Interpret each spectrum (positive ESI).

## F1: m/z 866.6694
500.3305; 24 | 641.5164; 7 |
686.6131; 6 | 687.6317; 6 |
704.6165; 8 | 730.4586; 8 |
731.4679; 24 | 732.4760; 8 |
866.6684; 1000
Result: Best ion formula, uncertain: C48H93NNaO10+. Retention 7.5 min.

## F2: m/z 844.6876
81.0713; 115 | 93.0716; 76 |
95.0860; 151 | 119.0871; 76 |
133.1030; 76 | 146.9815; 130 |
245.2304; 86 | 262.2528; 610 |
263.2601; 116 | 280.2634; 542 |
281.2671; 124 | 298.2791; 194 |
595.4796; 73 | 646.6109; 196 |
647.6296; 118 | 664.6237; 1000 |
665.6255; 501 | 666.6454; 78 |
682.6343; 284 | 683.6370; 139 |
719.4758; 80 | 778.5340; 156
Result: A weak lead: HexCer 42:1;O4, C48H93NO10, [M+H]+. (p = 0.60). Retention 7.6 min.
Peak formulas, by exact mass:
m/z 95.0860 C7H11+
m/z 262.2528 C18H32N+
m/z 280.2634 C18H34NO+
m/z 595.4796 C32H67O9+
m/z 664.6237 C42H82NO4+
m/z 665.6255 C46H81O2+
m/z 682.6343 C42H84NO5+

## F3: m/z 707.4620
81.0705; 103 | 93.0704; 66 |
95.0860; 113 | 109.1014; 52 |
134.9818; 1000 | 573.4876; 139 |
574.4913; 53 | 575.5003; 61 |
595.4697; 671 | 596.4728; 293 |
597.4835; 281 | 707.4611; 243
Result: C38H69NaO8P+; most likely C38H69O8P as [M+Na]+. No structure assigned. Likely class: Glycerophospholipids. A better scan would help confirm this. (p = 0.74). Retention 7.7 min.
Peak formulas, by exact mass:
m/z 81.0705 C6H9+
m/z 93.0704 C7H9+
m/z 95.0860 C7H11+
m/z 109.1014 C8H13+
m/z 134.9818 CH5NaO4P+
m/z 575.5003 C35H68NaO4+
m/z 707.4611 C38H69NaO8P+ (precursor)
Ranked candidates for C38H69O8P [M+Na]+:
CCC=CCC=CCC=CCCCCCCCC(=O)OC(COC(=O)CCCCCCCCCCCCCCC)COP(=O)(O)OC 0.16
CCC=CCC=CCC=CCCCCCCCCCC(=O)OC(COC(=O)CCCCCCCCCCCCC)COP(=O)(O)OC 0.09
CCCCC=CCC=CCCCCCCCC(=O)OC(COC(=O)CCCCCCCC=CCCCCCCC)COP(=O)(O)OC 0.04
not listed 0.71

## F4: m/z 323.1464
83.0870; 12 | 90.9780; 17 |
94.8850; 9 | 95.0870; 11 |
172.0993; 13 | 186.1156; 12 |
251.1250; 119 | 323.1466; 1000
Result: C15H24NaO6+; most likely C15H24O6 as [M+Na]+. No structure assigned. (p = 0.71). Retention 7.7 min.
Peak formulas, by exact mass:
m/z 251.1250 C12H20NaO4+
m/z 323.1466 C15H24NaO6+ (precursor)
Ranked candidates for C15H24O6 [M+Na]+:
2-[2-(2-prop-2-enoyloxypropoxy)propoxy]propyl prop-2-enoate, C=CC(=O)OCC(C)OCC(C)OCC(C)OC(=O)C=C 0.17
3-[3-(3-prop-2-enoyloxypropoxy)propoxy]propyl prop-2-enoate, C=CC(=O)OCCCOCCCOCCCOC(=O)C=C 0.05
C=CC(=O)OCCOC(=O)CCCCCCCCC(=O)O (in silico) 0.05
8-oxo-8-(4-prop-2-enoyloxybutoxy)octanoic acid, C=CC(=O)OCCCCOC(=O)CCCCCCC(=O)O 0.04
C=CC(=O)OC(C)COCC(C)OCC(C)OC(=O)C=C 0.04
not listed 0.65

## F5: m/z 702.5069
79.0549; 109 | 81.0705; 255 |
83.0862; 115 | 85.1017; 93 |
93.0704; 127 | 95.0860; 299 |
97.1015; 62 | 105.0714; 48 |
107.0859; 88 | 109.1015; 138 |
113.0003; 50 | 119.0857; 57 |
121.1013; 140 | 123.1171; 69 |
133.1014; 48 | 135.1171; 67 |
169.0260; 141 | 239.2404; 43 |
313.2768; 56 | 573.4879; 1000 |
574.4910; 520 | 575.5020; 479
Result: Best ion formula, uncertain: C38H73NO8P+. (p = 0.68). Retention 7.7 min.
Peak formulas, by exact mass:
m/z 79.0549 C6H7+
m/z 81.0705 C6H9+
m/z 83.0862 C6H11+
m/z 85.1017 C6H13+
m/z 93.0704 C7H9+
m/z 95.0860 C7H11+
m/z 97.1015 C7H13+
m/z 107.0859 C8H11+
m/z 109.1015 C8H13+
m/z 113.0003 CH6O4P+
m/z 119.0857 C9H11+
m/z 121.1013 C9H13+
m/z 123.1171 C9H15+
m/z 133.1014 C10H13+
m/z 135.1171 C10H15+
m/z 169.0260 C4H10O5P+
m/z 573.4879 C37H65O4+
Ranked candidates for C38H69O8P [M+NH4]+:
CCC=CCC=CCC=CCCCCCCCC(=O)OC(COC(=O)CCCCCCCCCCCCCCC)COP(=O)(O)OC 0.13
not listed 0.87

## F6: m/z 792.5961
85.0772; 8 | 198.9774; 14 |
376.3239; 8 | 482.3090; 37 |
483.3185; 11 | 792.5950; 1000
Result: Probably HexCer 38:2;O3, C44H83NO9, as [M+Na]+. A better scan would help confirm this. (p = 0.73). Retention 7.6 min.
Peak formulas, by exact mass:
m/z 482.3090 C24H45NNaO7+
m/z 792.5950 C44H83NNaO9+ (precursor)

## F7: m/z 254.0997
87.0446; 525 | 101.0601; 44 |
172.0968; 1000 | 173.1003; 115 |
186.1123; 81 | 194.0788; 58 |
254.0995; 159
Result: Tentatively 2-[acetyl(2-acetyloxyethyl)amino]ethyl acetate, CC(=O)OCCN(CCOC(C)=O)C(C)=O (C10H17NO5, [M+Na]+). (p = 0.65). Retention 7.7 min.
Peak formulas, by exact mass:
m/z 87.0446 C4H7O2+
m/z 101.0601 C5H9O2+
m/z 172.0968 C8H14NO3+
m/z 186.1123 C9H16NO3+
m/z 194.0788 C8H13NNaO3+
m/z 254.0995 C10H17NNaO5+ (precursor)
Ranked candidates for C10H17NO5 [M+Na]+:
2-[acetyl(2-acetyloxyethyl)amino]ethyl acetate, CC(=O)OCCN(CCOC(C)=O)C(C)=O 0.65
not listed 0.35

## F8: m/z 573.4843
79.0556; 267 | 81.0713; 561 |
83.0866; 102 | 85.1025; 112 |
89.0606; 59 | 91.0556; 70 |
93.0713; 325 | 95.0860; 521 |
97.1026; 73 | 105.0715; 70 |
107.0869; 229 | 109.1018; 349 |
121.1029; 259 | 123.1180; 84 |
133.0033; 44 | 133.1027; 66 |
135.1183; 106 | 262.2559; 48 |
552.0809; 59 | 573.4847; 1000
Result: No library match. Formula: undetermined. Small ions: 109.1018 C8H13+, 95.0860 C7H11+. Retention 7.6 min.

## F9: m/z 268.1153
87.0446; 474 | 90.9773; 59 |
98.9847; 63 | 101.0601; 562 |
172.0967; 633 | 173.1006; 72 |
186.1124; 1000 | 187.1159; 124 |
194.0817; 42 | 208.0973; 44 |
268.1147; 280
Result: C11H19NNaO5+; most likely C11H19NO5 as [M+Na]+. No structure assigned. Another ion of the same compound would help confirm this. (p = 0.80). Retention 7.7 min.
Peak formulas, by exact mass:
m/z 87.0446 C4H7O2+
m/z 101.0601 C5H9O2+
m/z 172.0967 C8H14NO3+
m/z 186.1124 C9H16NO3+
m/z 194.0817 C10H12NO3+
m/z 208.0973 C11H14NO3+
m/z 268.1147 C11H19NNaO5+ (precursor)

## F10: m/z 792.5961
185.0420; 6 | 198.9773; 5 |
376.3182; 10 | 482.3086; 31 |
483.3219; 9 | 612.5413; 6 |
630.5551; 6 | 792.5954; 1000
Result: C44H83NNaO9+; most likely C44H83NO9 as [M+Na]+. No structure assigned. (p = 0.90). Retention 7.5 min.
Peak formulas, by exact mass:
m/z 185.0420 C6H10NaO5+
m/z 376.3182 C22H43NNaO2+
m/z 482.3086 C24H45NNaO7+
m/z 483.3219 C26H45NO7+•
m/z 792.5954 C44H83NNaO9+ (precursor)

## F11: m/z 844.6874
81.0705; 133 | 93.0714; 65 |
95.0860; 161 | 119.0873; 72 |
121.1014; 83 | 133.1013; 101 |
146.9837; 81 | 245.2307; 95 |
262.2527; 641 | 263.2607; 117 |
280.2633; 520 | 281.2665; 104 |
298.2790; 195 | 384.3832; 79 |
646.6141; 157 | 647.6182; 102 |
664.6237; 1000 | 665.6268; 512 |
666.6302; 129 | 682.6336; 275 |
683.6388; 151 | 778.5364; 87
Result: A weak lead: HexCer 42:1;O4, C48H93NO10, [M+H]+. (p = 0.61). Retention 7.5 min.
Peak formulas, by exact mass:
m/z 81.0705 C6H9+
m/z 95.0860 C7H11+
m/z 121.1014 C9H13+
m/z 133.1013 C10H13+
m/z 262.2527 C18H32N+
m/z 280.2633 C18H34NO+
m/z 384.3832 C24H50NO2+
m/z 646.6141 C42H80NO3+
m/z 664.6237 C42H82NO4+
m/z 665.6268 C46H81O2+
m/z 682.6336 C42H84NO5+

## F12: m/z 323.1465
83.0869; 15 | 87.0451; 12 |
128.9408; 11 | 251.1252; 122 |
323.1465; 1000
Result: Best ion formula, uncertain: C15H24NaO6+. (p = 0.90). Retention 7.5 min.
Peak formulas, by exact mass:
m/z 87.0451 C4H7O2+
m/z 251.1252 C12H20NaO4+
m/z 323.1465 C15H24NaO6+ (precursor)
Ranked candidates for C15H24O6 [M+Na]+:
2-[2-(2-prop-2-enoyloxypropoxy)propoxy]propyl prop-2-enoate, C=CC(=O)OCC(C)OCC(C)OCC(C)OC(=O)C=C 0.10
not listed 0.90

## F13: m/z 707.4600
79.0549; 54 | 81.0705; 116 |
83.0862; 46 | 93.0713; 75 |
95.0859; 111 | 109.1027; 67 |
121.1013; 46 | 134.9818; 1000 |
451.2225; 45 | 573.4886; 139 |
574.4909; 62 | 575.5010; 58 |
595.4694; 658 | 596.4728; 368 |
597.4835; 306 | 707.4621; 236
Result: Best ion formula, uncertain: C38H69NaO8P+. The call may need more than this one scan. (p = 0.56). Retention 7.6 min.
Peak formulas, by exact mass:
m/z 79.0549 C6H7+
m/z 81.0705 C6H9+
m/z 83.0862 C6H11+
m/z 95.0859 C7H11+
m/z 121.1013 C9H13+
m/z 134.9818 CH5NaO4P+
m/z 451.2225 C22H37NaO6P+
m/z 575.5010 C35H68NaO4+
m/z 707.4621 C38H69NaO8P+ (precursor)
Ranked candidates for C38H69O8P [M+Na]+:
CCC=CCC=CCC=CCCCCCCCC(=O)OC(COC(=O)CCCCCCCCCCCCCC)COP(=O)(O)OCC 0.26
not listed 0.74

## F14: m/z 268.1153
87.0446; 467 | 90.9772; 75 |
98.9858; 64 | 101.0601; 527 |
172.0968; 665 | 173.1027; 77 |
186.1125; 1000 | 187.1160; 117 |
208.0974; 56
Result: C11H19NNaO5+; most likely C11H19NO5 as [M+Na]+. No structure assigned. Another ion of the same compound would help confirm this. (p = 0.80). Retention 7.6 min.
Peak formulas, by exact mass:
m/z 87.0446 C4H7O2+
m/z 101.0601 C5H9O2+
m/z 172.0968 C8H14NO3+
m/z 186.1125 C9H16NO3+
m/z 208.0974 C11H14NO3+

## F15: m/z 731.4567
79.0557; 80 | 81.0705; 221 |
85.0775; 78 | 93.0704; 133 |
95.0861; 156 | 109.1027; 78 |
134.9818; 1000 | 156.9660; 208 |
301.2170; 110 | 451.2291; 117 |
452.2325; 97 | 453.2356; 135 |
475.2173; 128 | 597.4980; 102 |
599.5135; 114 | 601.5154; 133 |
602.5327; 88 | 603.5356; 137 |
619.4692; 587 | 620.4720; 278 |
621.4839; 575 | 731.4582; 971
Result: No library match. Formula: undetermined. Small ions: 95.0861 C7H11+, 93.0704 C7H9+, 81.0705 C6H9+. Retention 7.6 min.

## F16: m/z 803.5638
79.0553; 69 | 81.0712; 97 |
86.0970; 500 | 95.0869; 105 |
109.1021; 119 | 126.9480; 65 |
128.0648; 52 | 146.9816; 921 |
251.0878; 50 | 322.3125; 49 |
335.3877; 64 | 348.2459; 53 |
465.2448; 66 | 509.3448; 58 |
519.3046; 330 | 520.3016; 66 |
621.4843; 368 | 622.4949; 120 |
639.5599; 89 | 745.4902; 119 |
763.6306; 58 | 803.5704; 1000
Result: Probably SM 39:5;O3, C44H81N2O7P, as [M+Na]+. (p = 0.83). Retention 7.5 min.
Peak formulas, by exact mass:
m/z 79.0553 C6H7+
m/z 86.0970 C5H12N+
m/z 109.1021 C8H13+
m/z 146.9816 C2H5NaO4P+
m/z 745.4902 C40H71N2NaO7P+
m/z 803.5704 C44H81N2NaO7P+ (precursor)

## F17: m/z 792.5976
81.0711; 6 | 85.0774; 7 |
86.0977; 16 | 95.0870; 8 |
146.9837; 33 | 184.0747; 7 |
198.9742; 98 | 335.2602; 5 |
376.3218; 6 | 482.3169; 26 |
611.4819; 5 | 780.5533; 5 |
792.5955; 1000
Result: Best ion formula, uncertain: C44H83NNaO9+. A better scan would help confirm this. Retention 7.7 min.

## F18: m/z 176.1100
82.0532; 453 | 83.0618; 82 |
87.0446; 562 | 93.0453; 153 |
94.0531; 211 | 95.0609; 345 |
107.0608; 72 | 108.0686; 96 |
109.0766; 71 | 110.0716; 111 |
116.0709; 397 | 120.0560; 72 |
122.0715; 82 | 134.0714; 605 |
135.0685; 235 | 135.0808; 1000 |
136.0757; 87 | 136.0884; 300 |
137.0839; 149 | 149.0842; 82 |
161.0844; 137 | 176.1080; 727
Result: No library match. Formula: undetermined. Retention 7.5 min.

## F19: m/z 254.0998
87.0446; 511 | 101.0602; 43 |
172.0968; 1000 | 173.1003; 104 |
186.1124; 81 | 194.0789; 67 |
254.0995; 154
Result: Tentatively 2-[acetyl(2-acetyloxyethyl)amino]ethyl acetate, CC(=O)OCCN(CCOC(C)=O)C(C)=O (C10H17NO5, [M+Na]+). Likely class: Carboxylic acids and derivatives. (p = 0.65). Retention 7.6 min.
Peak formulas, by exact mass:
m/z 87.0446 C4H7O2+
m/z 101.0602 C5H9O2+
m/z 172.0968 C8H14NO3+
m/z 186.1124 C9H16NO3+
m/z 194.0789 C8H13NNaO3+
m/z 254.0995 C10H17NNaO5+ (precursor)
Ranked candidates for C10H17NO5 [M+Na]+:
2-[acetyl(2-acetyloxyethyl)amino]ethyl acetate, CC(=O)OCCN(CCOC(C)=O)C(C)=O 0.65
not listed 0.35

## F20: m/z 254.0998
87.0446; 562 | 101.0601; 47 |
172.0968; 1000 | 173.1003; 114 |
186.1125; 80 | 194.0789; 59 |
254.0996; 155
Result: Tentatively 2-[acetyl(2-acetyloxyethyl)amino]ethyl acetate, CC(=O)OCCN(CCOC(C)=O)C(C)=O (C10H17NO5, [M+Na]+). Likely class: Carboxylic acids and derivatives. (p = 0.65). Retention 7.5 min.
Peak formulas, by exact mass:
m/z 87.0446 C4H7O2+
m/z 101.0601 C5H9O2+
m/z 172.0968 C8H14NO3+
m/z 186.1125 C9H16NO3+
m/z 194.0789 C8H13NNaO3+
m/z 254.0996 C10H17NNaO5+ (precursor)
Ranked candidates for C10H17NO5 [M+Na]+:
2-[acetyl(2-acetyloxyethyl)amino]ethyl acetate, CC(=O)OCCN(CCOC(C)=O)C(C)=O 0.65
not listed 0.35

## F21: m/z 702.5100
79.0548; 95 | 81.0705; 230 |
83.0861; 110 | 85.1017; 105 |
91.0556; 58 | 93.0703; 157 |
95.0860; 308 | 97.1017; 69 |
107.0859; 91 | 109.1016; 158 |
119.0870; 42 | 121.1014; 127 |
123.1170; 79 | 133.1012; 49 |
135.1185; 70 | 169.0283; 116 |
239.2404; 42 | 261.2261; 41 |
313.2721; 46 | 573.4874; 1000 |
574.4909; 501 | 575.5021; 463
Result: Best ion formula, uncertain: C38H73NO8P+. (p = 0.68). Retention 7.6 min.
Peak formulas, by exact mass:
m/z 79.0548 C6H7+
m/z 81.0705 C6H9+
m/z 83.0861 C6H11+
m/z 85.1017 C6H13+
m/z 93.0703 C7H9+
m/z 95.0860 C7H11+
m/z 97.1017 C7H13+
m/z 107.0859 C8H11+
m/z 109.1016 C8H13+
m/z 121.1014 C9H13+
m/z 123.1170 C9H15+
m/z 133.1012 C10H13+
m/z 573.4874 C37H65O4+
Ranked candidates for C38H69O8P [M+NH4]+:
CCC=CCC=CCC=CCCCCCCCC(=O)OC(COC(=O)CCCCCCCCCCCCCCC)COP(=O)(O)OC 0.13
not listed 0.87

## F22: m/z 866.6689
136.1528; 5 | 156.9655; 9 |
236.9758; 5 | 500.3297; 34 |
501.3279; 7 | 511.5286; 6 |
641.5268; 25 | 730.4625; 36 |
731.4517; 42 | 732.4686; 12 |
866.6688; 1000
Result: Best ion formula, uncertain: C48H93NNaO10+. A better scan would help confirm this. Retention 7.6 min.

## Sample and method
Species: Zea mays
Acquired on: Q-Exactive
Method: Q-Exactive LC-MS/MS
Health: healthy
Study: 3D-Maize I
Accession: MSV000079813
